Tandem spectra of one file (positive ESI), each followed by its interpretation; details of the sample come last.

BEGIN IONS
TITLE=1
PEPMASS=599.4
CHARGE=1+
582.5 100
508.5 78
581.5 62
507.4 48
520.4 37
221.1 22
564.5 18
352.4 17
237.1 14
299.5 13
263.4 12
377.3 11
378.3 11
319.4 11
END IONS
Ion formula probably C40H55O4+. This spectrum alone may not be enough to confirm it. RT 3257 s. CE 35.

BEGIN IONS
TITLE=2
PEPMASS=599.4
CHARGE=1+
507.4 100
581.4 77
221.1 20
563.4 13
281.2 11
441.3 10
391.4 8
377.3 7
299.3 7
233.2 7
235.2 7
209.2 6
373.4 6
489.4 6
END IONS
Ion formula probably C40H55O4+. This spectrum alone may not be enough to confirm it. RT 3259 s. CE 35.

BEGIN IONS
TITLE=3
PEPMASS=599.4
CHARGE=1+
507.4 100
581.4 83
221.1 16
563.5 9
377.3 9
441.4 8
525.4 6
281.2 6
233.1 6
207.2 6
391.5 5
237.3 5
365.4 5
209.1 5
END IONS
Ion formula probably C40H55O4+. This spectrum alone may not be enough to confirm it. RT 3261 s. CE 35.

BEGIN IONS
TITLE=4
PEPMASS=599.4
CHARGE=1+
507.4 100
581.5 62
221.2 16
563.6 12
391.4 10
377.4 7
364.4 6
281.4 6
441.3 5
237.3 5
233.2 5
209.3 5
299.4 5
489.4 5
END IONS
Ion formula probably C40H55O4+. This spectrum alone may not be enough to confirm it. RT 3263 s. CE 35.

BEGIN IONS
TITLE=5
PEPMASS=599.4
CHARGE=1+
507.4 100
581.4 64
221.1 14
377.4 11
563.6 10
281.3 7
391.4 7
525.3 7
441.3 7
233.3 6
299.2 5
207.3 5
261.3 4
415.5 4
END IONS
Ion formula probably C40H55O4+. This spectrum alone may not be enough to confirm it. Confidence 0.80. RT 3265 s. CE 35.

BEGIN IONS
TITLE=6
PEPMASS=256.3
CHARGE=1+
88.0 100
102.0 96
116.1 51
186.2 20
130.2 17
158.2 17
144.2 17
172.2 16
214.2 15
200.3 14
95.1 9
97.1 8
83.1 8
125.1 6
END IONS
Ion formula probably C16H34NO+. This spectrum alone may not be enough to confirm it. RT 3265 s. CE 35.

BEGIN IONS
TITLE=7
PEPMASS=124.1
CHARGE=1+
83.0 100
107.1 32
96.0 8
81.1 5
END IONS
Ion formula probably C6H10N3+. This spectrum alone may not be enough to confirm it. RT 3266 s. CE 35.

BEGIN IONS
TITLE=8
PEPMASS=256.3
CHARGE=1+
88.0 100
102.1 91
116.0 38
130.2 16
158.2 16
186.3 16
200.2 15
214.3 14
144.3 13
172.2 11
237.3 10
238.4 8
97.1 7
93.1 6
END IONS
Ion formula probably C16H34NO+. This spectrum alone may not be enough to confirm it. RT 3267 s. CE 35.

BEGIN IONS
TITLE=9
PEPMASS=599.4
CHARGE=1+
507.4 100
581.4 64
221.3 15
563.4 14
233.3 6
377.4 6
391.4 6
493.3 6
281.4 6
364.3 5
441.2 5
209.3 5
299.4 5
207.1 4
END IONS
Ion formula probably C40H55O4+. This spectrum alone may not be enough to confirm it. RT 3268 s. CE 35.

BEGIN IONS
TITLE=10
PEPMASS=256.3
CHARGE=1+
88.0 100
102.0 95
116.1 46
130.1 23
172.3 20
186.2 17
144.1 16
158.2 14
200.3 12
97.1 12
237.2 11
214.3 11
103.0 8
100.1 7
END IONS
Ion formula probably C16H34NO+. This spectrum alone may not be enough to confirm it. RT 3269 s. CE 35.

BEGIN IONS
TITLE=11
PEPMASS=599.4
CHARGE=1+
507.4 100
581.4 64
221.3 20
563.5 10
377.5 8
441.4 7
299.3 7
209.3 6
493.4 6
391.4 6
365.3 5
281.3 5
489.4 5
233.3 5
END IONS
Ion formula probably C40H55O4+. This spectrum alone may not be enough to confirm it. Confidence 0.78. RT 3270 s. CE 35.

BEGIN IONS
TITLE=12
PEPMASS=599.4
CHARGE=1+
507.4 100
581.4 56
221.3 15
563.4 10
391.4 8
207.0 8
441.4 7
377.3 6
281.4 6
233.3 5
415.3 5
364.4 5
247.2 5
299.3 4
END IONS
Ion formula probably C40H55O4+. This spectrum alone may not be enough to confirm it. Confidence 0.80. RT 3272 s. CE 35.

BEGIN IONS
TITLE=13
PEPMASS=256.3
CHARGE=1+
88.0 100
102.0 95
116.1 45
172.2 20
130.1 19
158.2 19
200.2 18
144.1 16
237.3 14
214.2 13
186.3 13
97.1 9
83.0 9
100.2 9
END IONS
Ion formula probably C16H34NO+. This spectrum alone may not be enough to confirm it. RT 3274 s. CE 35.

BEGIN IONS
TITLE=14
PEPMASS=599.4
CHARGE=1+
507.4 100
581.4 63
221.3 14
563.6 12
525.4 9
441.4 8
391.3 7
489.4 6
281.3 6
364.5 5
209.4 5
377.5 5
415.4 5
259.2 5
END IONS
Ion formula probably C40H55O4+. This spectrum alone may not be enough to confirm it. RT 3275 s. CE 35.

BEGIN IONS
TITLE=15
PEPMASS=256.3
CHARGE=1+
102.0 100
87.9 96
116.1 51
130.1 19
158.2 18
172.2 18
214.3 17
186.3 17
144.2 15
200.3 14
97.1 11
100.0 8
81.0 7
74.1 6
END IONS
Ion formula probably C16H34NO+. This spectrum alone may not be enough to confirm it. RT 3277 s. CE 35.

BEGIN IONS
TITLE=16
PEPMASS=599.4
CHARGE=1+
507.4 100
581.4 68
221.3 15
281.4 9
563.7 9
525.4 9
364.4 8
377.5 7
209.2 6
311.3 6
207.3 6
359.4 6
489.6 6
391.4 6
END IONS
Ion formula probably C40H55O4+. This spectrum alone may not be enough to confirm it. RT 3278 s. CE 35.

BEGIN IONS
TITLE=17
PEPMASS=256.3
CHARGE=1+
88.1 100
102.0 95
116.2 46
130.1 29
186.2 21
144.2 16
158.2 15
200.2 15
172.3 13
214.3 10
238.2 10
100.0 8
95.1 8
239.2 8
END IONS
Ion formula probably C16H34NO+. This spectrum alone may not be enough to confirm it. RT 3280 s. CE 35.

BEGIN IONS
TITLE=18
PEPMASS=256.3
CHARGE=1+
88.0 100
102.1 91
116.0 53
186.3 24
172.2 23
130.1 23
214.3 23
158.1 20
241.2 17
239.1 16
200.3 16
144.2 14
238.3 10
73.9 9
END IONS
Ion formula probably C16H34NO+. This spectrum alone may not be enough to confirm it. RT 3282 s. CE 35.

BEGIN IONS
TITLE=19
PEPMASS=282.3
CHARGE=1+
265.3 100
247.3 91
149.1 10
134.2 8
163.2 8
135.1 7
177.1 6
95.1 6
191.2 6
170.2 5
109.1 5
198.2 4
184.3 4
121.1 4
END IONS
Ion formula probably C18H36NO+. This spectrum alone may not be enough to confirm it. RT 3284 s. CE 35.

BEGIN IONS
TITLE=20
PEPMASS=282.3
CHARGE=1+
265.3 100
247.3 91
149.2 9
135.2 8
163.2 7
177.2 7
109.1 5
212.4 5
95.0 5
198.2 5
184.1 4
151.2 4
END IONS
Ion formula probably C18H36NO+. This spectrum alone may not be enough to confirm it. RT 3286 s. CE 35.

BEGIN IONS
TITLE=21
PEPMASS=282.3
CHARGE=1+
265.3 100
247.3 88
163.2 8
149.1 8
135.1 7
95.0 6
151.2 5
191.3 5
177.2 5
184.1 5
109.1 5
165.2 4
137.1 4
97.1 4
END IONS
Ion formula probably C18H36NO+. This spectrum alone may not be enough to confirm it. Confidence 0.66. RT 3287 s. CE 35.

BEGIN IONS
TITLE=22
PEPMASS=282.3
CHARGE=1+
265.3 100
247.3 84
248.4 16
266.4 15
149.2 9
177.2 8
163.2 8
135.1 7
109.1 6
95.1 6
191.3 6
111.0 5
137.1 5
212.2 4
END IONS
Ion formula probably C18H36NO+. This spectrum alone may not be enough to confirm it. RT 3289 s. CE 35.

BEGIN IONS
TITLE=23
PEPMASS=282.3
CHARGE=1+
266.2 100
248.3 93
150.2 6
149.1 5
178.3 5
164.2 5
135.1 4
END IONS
Ion formula probably C18H36NO+. This spectrum alone may not be enough to confirm it. RT 3290 s. CE 35.

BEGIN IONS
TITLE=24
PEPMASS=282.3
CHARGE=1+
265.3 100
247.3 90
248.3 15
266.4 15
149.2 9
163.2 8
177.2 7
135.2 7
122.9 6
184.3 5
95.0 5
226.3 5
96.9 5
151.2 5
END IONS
Ion formula probably C18H36NO+. This spectrum alone may not be enough to confirm it. RT 3291 s. CE 35.

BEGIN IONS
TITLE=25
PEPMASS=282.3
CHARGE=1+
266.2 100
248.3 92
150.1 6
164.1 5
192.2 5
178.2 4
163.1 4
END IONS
Ion formula probably C18H36NO+. This spectrum alone may not be enough to confirm it. RT 3292 s. CE 35.

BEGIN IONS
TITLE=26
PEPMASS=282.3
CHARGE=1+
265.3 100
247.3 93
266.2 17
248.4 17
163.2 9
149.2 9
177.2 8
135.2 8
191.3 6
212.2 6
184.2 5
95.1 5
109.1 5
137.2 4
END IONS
Ion formula probably C18H36NO+. This spectrum alone may not be enough to confirm it. RT 3293 s. CE 35.

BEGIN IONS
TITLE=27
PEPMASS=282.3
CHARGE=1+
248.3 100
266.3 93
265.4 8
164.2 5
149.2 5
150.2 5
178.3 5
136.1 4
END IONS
Ion formula probably C18H36NO+. This spectrum alone may not be enough to confirm it. RT 3293 s. CE 35.

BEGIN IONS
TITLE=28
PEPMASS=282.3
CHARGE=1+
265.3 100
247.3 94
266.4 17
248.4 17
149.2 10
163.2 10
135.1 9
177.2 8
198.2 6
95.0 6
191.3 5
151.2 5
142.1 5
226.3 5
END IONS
Ion formula probably C18H36NO+. This spectrum alone may not be enough to confirm it. RT 3295 s. CE 35.

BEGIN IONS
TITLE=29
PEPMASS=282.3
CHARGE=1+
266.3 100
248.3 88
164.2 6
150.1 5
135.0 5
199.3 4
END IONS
Ion formula probably C18H36NO+. This spectrum alone may not be enough to confirm it. RT 3295 s. CE 35.

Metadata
Listed for the study as a whole: Medicago truncatula, blank sample
Instrument: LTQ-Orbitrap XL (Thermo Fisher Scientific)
Sample: organism: Medicago truncatula; tissue: shoot; cultivar: Jemalong A17; treatment: 34S-labeled
Project: Medicago truncatula shoot metabolite analysis using stable isotopes
Repository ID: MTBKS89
